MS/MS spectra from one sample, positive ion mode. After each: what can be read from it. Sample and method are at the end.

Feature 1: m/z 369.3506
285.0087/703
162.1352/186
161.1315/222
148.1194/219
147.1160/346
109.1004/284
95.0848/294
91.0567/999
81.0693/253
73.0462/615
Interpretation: Composition C27H45+; not identified further. A better scan would help confirm this. Much of the strong signal is not assigned to this ion. Elutes at 4.7 min.

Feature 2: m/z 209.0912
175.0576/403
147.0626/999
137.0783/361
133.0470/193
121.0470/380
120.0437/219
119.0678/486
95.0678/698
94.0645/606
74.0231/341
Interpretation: Composition C10H13N2O3+; not identified further. Much of the strong signal is not assigned to this ion. Elutes at 4.6 min.

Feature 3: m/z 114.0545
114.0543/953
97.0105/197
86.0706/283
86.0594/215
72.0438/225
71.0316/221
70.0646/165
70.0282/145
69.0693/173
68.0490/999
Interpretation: Likely formula C5H7NO2 ([M+H]+, ion C5H8NO2+). Estimated probability 0.87. Elutes at 4.7 min.
Fragment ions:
- 114.0543 C5H8NO2+ precursor
- 86.0594 C4H8NO+ loss of CO
- 72.0438 C3H6NO+ loss of C2H2O
- 70.0646 C4H8N+ loss of CO2
- 70.0282 C3H4NO+ loss of C2H4O
- 68.0490 C4H6N+ loss of CH2O2

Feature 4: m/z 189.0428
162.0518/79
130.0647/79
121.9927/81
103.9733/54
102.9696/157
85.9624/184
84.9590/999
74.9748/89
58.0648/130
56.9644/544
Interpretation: Probably not a sample metabolite as such: calcium adduct ion, CaC6H13O4+. Estimated probability 0.85. Elutes at 4.6 min.

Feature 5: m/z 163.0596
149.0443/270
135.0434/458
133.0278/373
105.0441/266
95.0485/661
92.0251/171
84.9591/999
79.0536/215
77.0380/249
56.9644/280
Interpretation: Ion formula probably C6H11O5+. Much of the strong signal is not assigned to this ion. Elutes at 4.6 min.

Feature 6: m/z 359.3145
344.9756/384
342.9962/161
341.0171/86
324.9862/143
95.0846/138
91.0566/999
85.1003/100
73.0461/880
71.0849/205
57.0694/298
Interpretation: Composition C21H43O4+; not identified further. Much of the strong signal is not assigned to this ion. Elutes at 4.7 min.

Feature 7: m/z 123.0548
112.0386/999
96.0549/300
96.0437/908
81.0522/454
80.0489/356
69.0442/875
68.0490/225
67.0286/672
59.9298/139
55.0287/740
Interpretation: Composition C6H7N2O+; not identified further. Estimated probability 0.98. Elutes at 4.6 min.
Fragment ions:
- 96.0437 C5H6NO+ loss of HCN
- 80.0489 C5H6N+ loss of HNCO
- 69.0442 C3H5N2+ loss of C3H2O
- 68.0490 C4H6N+ loss of C2HNO
- 67.0286 C3H3N2+ loss of C3H4O
- 55.0287 C2H3N2+ loss of C4H4O

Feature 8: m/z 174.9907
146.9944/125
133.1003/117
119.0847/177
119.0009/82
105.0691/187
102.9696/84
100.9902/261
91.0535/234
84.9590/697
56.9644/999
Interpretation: Precursor loses CO to 146.9944, C2H2O3 to 100.9902. Formula: undetermined. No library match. Elutes at 4.7 min.

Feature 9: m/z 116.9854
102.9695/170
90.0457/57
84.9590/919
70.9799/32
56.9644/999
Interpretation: Likely inorganic or metal-containing ion. Estimated probability 0.80. Elutes at 4.6 min.

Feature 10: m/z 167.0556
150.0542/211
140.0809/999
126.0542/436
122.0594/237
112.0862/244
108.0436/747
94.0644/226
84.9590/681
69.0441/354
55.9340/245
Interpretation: Likely formula C6H6N4O2 ([M+H]+, ion C6H7N4O2+). Much of the strong signal is not assigned to this ion. Elutes at 4.7 min.

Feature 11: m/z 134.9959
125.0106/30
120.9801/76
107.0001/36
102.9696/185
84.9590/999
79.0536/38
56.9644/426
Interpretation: Probably not a sample metabolite as such: calcium adduct ion, CaC2H7O4+. Estimated probability 0.78. Elutes at 4.7 min.

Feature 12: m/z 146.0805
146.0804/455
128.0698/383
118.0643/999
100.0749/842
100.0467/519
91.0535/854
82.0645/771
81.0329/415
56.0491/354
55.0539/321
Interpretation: Ion formula probably C6H12NO3+. Estimated probability 0.51. Elutes at 4.7 min.
Fragment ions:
- 146.0804 C6H12NO3+ precursor
- 128.0698 C6H10NO2+ loss of H2O
- 100.0749 C5H10NO+ loss of CH2O2
- 82.0645 C5H8N+ loss of CH2O2 + H2O
- 81.0329 C5H5O+ loss of CH7NO2
- 56.0491 C3H6N+ loss of C3H6O3
- 55.0539 C4H7+ loss of C2H5NO3

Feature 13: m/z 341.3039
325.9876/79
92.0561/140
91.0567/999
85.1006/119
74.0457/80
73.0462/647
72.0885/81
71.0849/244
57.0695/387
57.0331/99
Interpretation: Composition C21H41O3+; not identified further. A better scan would help confirm this. Much of the strong signal is not assigned to this ion. Elutes at 4.7 min.

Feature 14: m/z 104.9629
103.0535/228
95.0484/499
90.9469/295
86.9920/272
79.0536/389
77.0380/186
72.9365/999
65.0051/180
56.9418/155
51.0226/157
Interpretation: Precursor loses CH4O to 72.9365. Formula: undetermined. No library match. Elutes at 4.6 min.

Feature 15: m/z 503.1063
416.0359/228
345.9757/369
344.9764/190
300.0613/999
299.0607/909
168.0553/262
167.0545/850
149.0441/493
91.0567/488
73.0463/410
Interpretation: Likely siloxane background ion. Estimated probability 0.95. Elutes at 4.6 min.

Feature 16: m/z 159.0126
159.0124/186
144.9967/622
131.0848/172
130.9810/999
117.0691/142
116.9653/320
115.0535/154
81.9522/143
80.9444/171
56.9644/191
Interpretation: Precursor loses C2H4 to 130.9810, C3H6 to 116.9653. Formula: undetermined. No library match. Elutes at 4.6 min.

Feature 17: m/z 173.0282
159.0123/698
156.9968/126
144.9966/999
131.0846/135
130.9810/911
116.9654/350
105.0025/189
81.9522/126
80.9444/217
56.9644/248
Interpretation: Likely inorganic or metal-containing ion. A better scan would help confirm this. Estimated probability 0.78. Elutes at 4.7 min.

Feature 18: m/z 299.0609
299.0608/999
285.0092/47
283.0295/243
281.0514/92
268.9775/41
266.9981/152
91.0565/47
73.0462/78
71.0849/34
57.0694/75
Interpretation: Small ions: 71.0849 C5H11+, 57.0694 C4H9+. Formula: undetermined. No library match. Elutes at 4.6 min.

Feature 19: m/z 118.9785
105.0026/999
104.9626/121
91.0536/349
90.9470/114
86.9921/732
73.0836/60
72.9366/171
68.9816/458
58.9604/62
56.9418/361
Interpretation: Probably not a sample metabolite as such: iron adduct ion, FeC2H7O2+. Estimated probability 0.97. Elutes at 4.6 min.

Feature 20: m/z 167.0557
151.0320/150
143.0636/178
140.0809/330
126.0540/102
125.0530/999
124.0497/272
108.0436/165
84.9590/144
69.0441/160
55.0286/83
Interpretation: Likely formula C6H6N4O2 ([M+H]+, ion C6H7N4O2+). Much of the strong signal is not assigned to this ion. Elutes at 4.6 min.

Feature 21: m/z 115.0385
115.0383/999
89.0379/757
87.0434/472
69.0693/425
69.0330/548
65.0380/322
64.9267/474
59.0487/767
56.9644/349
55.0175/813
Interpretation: Precursor loses CO to 87.0434, CH2O2 to 69.0330, C2H4O2 to 55.0175. Small ions: 87.0434 C4H7O2+, 69.0330 C4H5O+, 65.0380 C5H5+, 59.0487 C3H7O+, 55.0175 C3H3O+. Formula: undetermined. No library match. Elutes at 4.6 min.

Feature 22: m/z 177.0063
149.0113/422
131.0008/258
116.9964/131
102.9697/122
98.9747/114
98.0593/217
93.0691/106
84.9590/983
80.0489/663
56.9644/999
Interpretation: Probably not a sample metabolite as such: calcium adduct ion, CaC4H9O5+. Estimated probability 0.90. Elutes at 4.7 min.

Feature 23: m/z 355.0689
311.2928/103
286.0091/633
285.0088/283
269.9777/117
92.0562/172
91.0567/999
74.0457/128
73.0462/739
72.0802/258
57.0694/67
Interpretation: Small ions: 72.0802 C4H10N+, 57.0694 C4H9+. Formula: undetermined. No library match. Elutes at 4.7 min.

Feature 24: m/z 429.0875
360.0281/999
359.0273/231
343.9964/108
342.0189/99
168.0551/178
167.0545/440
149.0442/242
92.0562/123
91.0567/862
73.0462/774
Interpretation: Likely siloxane background ion. A better scan would help confirm this. Estimated probability 0.93. Elutes at 4.7 min.

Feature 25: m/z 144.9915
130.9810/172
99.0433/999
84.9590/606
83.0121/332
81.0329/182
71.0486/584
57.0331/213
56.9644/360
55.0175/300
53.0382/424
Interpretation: Small ions: 83.0121 C4H3O2+. Formula: undetermined. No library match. Elutes at 4.6 min.

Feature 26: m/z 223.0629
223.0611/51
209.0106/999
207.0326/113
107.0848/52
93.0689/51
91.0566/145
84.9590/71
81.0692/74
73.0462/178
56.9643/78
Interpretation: Small ions: 107.0848 C8H11+, 93.0689 C7H9+, 81.0692 C6H9+. Formula: undetermined. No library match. Elutes at 4.7 min.

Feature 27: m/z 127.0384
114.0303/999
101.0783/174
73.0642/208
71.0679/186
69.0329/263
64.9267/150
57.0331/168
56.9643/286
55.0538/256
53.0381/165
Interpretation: Ion formula probably C6H7O3+. Estimated probability 0.76. Elutes at 4.7 min.
Fragment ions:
- 69.0329 C4H5O+ loss of C2H2O2
- 57.0331 C3H5O+ loss of C3H2O2
- 55.0538 C4H7+ loss of C2O3
- 53.0381 C4H5+ loss of C2H2O3

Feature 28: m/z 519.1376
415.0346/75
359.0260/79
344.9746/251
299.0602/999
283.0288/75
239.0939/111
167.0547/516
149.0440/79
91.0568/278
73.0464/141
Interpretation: Likely siloxane background ion. Estimated probability 0.95. Elutes at 4.7 min.

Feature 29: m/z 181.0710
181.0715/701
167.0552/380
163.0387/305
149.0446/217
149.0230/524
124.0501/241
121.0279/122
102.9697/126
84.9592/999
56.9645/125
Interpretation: Likely formula C7H8N4O2 ([M+H]+, ion C7H9N4O2+). Elutes at 4.6 min.

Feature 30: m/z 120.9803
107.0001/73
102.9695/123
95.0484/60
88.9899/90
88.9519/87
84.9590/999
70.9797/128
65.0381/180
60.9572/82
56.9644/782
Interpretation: Probably not a sample metabolite as such: calcium adduct ion, CaCH5O4+. Estimated probability 0.56. Elutes at 4.6 min.

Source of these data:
Source: Homo sapiens
Mass spectrometer: Orbitrap Fusion Lumos
Preparation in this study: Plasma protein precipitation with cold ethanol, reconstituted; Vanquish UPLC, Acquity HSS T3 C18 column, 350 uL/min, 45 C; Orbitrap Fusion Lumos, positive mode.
Sample: extract: cold ethanol protein precipitation; method: C18 HSS T3, positive mode; material: plasma (NIST SRM 1950)
Data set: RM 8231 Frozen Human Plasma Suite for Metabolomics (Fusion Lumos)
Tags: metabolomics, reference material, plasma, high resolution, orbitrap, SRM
